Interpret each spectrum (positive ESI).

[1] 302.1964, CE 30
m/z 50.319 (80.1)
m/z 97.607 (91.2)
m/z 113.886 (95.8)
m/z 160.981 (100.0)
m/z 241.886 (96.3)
Ion formula probably C15H28NO5+. A better scan would help confirm this. Some main peaks are unassigned, so the spectrum may be mixed. The spectrum may be mixed. RT = 12.6 min

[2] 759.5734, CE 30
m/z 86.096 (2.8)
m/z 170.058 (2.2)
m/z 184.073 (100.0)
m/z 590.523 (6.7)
Ion formula probably C42H81NO8P+. The spectrum may be mixed. RT = 12.6 min

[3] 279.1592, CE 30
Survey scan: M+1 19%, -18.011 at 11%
m/z 51.171 (7.8)
m/z 57.868 (8.1)
m/z 58.267 (7.6)
m/z 58.376 (13.0)
m/z 61.018 (8.0)
m/z 71.946 (10.8)
m/z 96.476 (7.9)
m/z 121.277 (8.6)
m/z 149.023 (100.0) [C8H5O3+]
m/z 164.573 (8.1)
Ion formula probably C16H23O4+. Likely class: Benzene and substituted derivatives. Confidence 0.89. RT = 12.6 min.
Ranked candidates for C16H22O4 [M+H]+: Dibutyl phthalate, CCCCOC(=O)c1ccccc1C(=O)OCCCC 0.26; Diisobutyl phthalate, CC(C)COC(=O)c1ccccc1C(=O)OCC(C)C 0.05; Octyl hydrogen phthalate, CCCCCCCCOC(=O)c1ccccc1C(=O)O 0.05; something else 0.64

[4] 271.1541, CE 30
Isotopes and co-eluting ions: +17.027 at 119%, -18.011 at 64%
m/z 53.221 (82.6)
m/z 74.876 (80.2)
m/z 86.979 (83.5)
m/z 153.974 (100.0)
Ion formula probably C14H23O5+. Another ion of the same compound would help confirm this. Some main peaks are unassigned, so the spectrum may be mixed. RT = 12.6 min

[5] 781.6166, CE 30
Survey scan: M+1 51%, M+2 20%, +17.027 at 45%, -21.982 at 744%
m/z 95.085 (3.6) [C7H11+]
m/z 146.982 (7.4) [C2H5NaO4P+]
m/z 184.073 (18.8)
m/z 383.998 (2.8)
m/z 599.506 (4.0)
m/z 640.538 (5.4) [C36H76NNaO4P+]
m/z 781.616 (100.0) [C43H87N2NaO6P+ (precursor)]
Ion formula probably C43H87N2NaO6P+. Confidence 0.58. RT = 12.6 min

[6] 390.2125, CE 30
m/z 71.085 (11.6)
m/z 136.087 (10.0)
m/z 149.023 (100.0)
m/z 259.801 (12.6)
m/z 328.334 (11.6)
Low-mass fragments fit 149.023 C8H5O3+, 136.087 C7H10N3+, 71.085 C5H11+. No confident formula. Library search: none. The spectrum may be mixed. RT = 12.6 min

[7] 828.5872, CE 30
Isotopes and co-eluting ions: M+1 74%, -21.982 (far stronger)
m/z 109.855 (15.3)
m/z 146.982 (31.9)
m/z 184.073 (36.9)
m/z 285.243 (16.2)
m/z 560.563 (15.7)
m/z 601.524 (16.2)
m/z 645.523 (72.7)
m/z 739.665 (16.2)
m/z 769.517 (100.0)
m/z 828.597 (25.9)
Ion formula C47H84NNaO7P+; adduct and structure open. Another ion of the same compound would help confirm this. RT = 12.6 min

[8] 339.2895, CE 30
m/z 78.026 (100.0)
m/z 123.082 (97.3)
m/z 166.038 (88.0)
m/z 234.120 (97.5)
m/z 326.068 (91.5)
Ion formula probably C21H39O3+. May be an in-source fragment. Some main peaks are unassigned, so the spectrum may be mixed. The spectrum may be mixed. RT = 12.6 min

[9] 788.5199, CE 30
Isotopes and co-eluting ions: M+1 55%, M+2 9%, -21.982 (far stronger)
m/z 120.966 (39.7)
m/z 145.998 (5.3) [C2H6NNaO3P+]
m/z 164.008 (56.7) [C2H8NNaO4P+]
m/z 184.073 (22.3)
m/z 341.305 (8.5) [C21H41O3+]
m/z 625.518 (18.8) [C41H69O4+]
m/z 647.501 (100.0)
m/z 648.510 (10.6)
m/z 745.476 (20.2) [C41H71NaO8P+ (C2H5N lost)]
m/z 788.517 (12.7) [C43H76NNaO8P+ (precursor)]
Ion formula probably C43H76NNaO8P+. Likely class: Glycerophospholipids. Confidence 0.84. RT = 12.6 min

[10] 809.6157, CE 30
m/z 86.096 (4.2) [C5H12N+]
m/z 184.073 (100.0) [C5H15NO4P+]
m/z 185.077 (6.6)
m/z 186.078 (3.2)
m/z 640.540 (2.1)
Ion formula probably C46H86N2O7P+. Another ion of the same compound would help confirm this. Confidence 0.81. RT = 12.6 min

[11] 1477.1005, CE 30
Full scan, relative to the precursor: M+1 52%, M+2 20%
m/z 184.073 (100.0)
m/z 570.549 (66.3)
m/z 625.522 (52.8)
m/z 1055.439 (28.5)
Ion formula C80H156N3O16P2+; adduct and structure open. Another ion of the same compound would help confirm this. Some main peaks are unassigned, so the spectrum may be mixed. RT = 12.7 min

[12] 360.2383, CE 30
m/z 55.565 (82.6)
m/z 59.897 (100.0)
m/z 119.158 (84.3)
Ion formula probably C18H34NO6+. Another ion of the same compound would help confirm this. Some main peaks are unassigned, so the spectrum may be mixed. The spectrum may be mixed. RT = 12.7 min

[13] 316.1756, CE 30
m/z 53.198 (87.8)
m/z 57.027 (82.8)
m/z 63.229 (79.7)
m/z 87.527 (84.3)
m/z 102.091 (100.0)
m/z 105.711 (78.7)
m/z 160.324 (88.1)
Ion formula probably C15H26NO6+. A better scan would help confirm this. Some main peaks are unassigned, so the spectrum may be mixed. The spectrum may be mixed. RT = 12.7 min

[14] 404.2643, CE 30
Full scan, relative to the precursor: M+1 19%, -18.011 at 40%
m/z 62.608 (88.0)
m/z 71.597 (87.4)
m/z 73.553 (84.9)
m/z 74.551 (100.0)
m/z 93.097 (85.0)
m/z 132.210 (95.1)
Ion formula probably C20H38NO7+. Another ion of the same compound would help confirm this. Some main peaks are unassigned, so the spectrum may be mixed. RT = 12.7 min

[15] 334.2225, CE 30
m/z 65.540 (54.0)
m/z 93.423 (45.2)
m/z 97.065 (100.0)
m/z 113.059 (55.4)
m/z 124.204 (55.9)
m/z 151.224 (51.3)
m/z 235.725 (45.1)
Ion formula C16H32NO6+; adduct and structure open. A better scan would help confirm this. Some main peaks are unassigned, so the spectrum may be mixed. The spectrum may be mixed. RT = 12.7 min

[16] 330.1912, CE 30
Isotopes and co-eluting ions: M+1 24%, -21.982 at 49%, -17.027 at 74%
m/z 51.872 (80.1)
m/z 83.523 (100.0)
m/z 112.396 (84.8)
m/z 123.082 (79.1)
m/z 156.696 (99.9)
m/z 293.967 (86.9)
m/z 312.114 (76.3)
Ion formula probably C16H28NO6+. A better scan would help confirm this. Some main peaks are unassigned, so the spectrum may be mixed. RT = 12.7 min

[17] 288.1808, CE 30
m/z 78.848 (22.5)
m/z 88.076 (43.5) [C4H10NO+]
m/z 106.086 (100.0) [C4H12NO2+]
m/z 142.779 (23.4)
m/z 237.064 (27.4)
Ion formula probably C14H26NO5+. Confidence 0.64. The spectrum may be mixed. RT = 12.7 min

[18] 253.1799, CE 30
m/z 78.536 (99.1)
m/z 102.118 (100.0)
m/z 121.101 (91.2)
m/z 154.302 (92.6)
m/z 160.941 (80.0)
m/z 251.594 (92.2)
Ion formula C15H25O3+; adduct and structure open. A better scan would help confirm this. Some main peaks are unassigned, so the spectrum may be mixed. RT = 12.7 min

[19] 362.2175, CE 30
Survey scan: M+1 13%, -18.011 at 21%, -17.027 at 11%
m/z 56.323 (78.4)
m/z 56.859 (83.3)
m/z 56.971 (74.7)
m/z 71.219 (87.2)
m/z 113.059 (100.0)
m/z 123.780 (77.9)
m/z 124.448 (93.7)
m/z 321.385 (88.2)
Ion formula probably C17H32NO7+. A better scan would help confirm this. Some main peaks are unassigned, so the spectrum may be mixed. RT = 12.7 min

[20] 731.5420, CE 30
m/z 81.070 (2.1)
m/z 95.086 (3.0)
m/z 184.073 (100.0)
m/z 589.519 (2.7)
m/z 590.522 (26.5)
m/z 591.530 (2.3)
Ion formula C40H77NO8P+; adduct and structure open. Likely class: Glycerophospholipids. The selected precursor is its M+1 isotope peak. Confidence 0.98. The spectrum may be mixed. RT = 12.7 min

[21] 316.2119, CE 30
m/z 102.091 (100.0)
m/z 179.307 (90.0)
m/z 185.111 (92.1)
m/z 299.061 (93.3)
Ion formula probably C16H30NO5+. Some main peaks are unassigned, so the spectrum may be mixed. The spectrum may be mixed. RT = 12.7 min

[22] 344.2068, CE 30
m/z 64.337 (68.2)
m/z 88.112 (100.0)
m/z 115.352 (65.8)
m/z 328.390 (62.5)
Ion formula probably C17H30NO6+. Another ion of the same compound would help confirm this. Some main peaks are unassigned, so the spectrum may be mixed. The spectrum may be mixed. RT = 12.7 min

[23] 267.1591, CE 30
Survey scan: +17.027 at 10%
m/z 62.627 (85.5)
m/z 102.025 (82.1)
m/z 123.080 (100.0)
Ion formula C15H23O4+; adduct and structure open. A better scan would help confirm this. Some main peaks are unassigned, so the spectrum may be mixed. RT = 12.7 min

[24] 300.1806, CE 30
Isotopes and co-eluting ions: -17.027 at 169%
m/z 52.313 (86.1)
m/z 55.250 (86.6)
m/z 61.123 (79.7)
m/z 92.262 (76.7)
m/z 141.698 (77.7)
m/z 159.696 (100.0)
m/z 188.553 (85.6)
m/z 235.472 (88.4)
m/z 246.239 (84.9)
Ion formula probably C15H26NO5+. Another ion of the same compound would help confirm this. Some main peaks are unassigned, so the spectrum may be mixed. RT = 12.7 min

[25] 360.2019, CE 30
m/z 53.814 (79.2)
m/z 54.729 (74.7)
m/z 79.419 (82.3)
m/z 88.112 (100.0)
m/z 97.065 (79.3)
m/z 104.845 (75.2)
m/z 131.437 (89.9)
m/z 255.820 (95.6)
Ion formula probably C17H30NO7+. Another ion of the same compound would help confirm this. Some main peaks are unassigned, so the spectrum may be mixed. The spectrum may be mixed. RT = 12.7 min

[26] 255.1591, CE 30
m/z 59.887 (66.6)
m/z 95.085 (69.4) [C7H11+]
m/z 109.102 (87.2) [C8H13+]
m/z 123.080 (100.0) [C8H11O+]
m/z 242.787 (68.5)
Ion formula probably C14H23O4+. Confidence 0.84. The spectrum may be mixed. RT = 12.7 min.
Ranked candidates for C14H22O4 [M+H]+: CC(=O)OC(CC1CC=C(C)C1(C)C)OC(C)=O 0.09; Russulanorol-beta, CC1(C)CC2C3OC(O)C4(O)OC(C)(CC34)C2C1 0.05; CC1C(C)C2OC1C1C3OC(C(C)(O)C3O)C21C 0.05; something else 0.81

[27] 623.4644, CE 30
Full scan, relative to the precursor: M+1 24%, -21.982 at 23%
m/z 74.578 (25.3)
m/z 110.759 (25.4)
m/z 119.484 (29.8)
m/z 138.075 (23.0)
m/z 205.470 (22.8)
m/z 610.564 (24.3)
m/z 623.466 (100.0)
Ion formula probably C38H64NaO5+. Another ion of the same compound would help confirm this. Some main peaks are unassigned, so the spectrum may be mixed. RT = 12.7 min

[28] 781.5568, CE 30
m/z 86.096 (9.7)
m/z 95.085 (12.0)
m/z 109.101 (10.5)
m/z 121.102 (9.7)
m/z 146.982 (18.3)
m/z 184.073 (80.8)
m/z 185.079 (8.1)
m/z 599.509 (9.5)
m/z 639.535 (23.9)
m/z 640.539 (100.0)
Ion formula C44H79NO8P+; adduct and structure open. Likely class: Glycerophospholipids. The selected precursor is its M+1 isotope peak. Confidence 0.94. The spectrum may be mixed. RT = 12.7 min

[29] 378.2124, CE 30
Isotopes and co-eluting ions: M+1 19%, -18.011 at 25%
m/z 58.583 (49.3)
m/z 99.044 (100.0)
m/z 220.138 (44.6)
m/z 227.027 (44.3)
Ion formula C17H32NO8+; adduct and structure open. A better scan would help confirm this. RT = 12.7 min

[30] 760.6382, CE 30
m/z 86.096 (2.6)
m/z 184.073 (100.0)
[M+H]+ of SM 38:1;O2, C43H87N2O6P. The selected precursor is its M+1 isotope peak. Confidence 0.92. The spectrum may be mixed. RT = 12.7 min

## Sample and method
Source: Caenorhabditis elegans
Acquired on: Thermo Orbitrap ID-X Tribrid
Genotype: wild type
Material: whole worms (day 1 adults)
Time: day 1 adult
Method: positive mode lipidomics, C18
Medium: NGM plates with OP50, 51 mM NaCl
This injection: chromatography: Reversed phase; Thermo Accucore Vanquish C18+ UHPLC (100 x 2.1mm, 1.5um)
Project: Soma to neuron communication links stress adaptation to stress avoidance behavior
